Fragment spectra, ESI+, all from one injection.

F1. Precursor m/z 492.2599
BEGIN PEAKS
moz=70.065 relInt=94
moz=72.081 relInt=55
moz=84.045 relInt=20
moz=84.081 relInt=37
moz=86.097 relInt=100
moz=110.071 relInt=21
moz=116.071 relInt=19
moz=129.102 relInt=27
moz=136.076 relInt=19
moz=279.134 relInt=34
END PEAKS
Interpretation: By mass alone: 116.071 C5H10NO2+, 86.097 C5H12N+, 84.081 C5H10N+, 84.045 C4H6NO+, 72.081 C4H10N+, 70.065 C4H8N+. Often a marker: 86.097 (leucine or isoleucine immonium), 84.081 (lysine or pipecolate immonium), 84.045 (glutamate or glutamine fragment); isomers are possible. Observed at 116 s.

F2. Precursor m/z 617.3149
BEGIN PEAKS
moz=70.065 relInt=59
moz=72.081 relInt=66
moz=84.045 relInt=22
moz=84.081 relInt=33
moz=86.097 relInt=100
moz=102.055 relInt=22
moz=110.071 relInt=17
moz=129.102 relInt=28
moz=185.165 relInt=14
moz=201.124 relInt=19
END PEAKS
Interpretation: Ion formula probably C26H45N6O11+. This ion alone may not settle the call. Observed at 116 s.
Annotated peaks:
  201.124: C9H17N2O3+
  185.165: C10H21N2O+
  110.071: C5H8N3+
  102.055: C4H8NO2+
  86.097: C5H12N+
  84.081: C5H10N+
  84.045: C4H6NO+
  72.081: C4H10N+
  70.065: C4H8N+

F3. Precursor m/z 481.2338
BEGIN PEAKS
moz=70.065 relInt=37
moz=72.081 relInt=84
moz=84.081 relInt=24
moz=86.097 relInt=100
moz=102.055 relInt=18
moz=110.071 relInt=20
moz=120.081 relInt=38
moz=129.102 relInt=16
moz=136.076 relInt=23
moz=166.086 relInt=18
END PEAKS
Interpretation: Candidate ion formulas, none certain: C27H33N2O6+, score 0.26. By mass alone: 102.055 C4H8NO2+, 86.097 C5H12N+, 84.081 C5H10N+, 72.081 C4H10N+, 70.065 C4H8N+. Often a marker: 86.097 (leucine or isoleucine immonium), 84.081 (lysine or pipecolate immonium), 70.065 (proline immonium); isomers are possible. Observed at 117 s.

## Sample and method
Organism or sample type: Mus musculus
MS platform: Q Exactive
Method: C18 UHPLC, Q Exactive, positive mode
Material: feces
Strain: C57BL/6N
Data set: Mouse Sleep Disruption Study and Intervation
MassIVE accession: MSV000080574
